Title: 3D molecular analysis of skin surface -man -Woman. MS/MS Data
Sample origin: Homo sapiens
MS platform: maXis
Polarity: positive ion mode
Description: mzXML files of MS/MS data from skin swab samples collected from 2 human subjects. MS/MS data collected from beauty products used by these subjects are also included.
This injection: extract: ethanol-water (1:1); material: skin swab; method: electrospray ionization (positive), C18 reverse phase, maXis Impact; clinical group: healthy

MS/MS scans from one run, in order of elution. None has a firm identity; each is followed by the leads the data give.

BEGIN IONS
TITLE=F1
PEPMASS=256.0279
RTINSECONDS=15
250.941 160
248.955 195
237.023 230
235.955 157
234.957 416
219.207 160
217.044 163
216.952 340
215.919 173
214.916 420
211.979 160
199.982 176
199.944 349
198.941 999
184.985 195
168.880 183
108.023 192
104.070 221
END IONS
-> Likely inorganic or metal-containing ion. Estimated probability 0.65.

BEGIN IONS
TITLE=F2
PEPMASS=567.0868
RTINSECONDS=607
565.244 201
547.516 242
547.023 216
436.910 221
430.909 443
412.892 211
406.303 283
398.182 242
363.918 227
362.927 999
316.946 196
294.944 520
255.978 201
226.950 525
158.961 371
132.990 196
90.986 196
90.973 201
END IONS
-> Likely inorganic or metal-containing ion. Estimated probability 0.65.
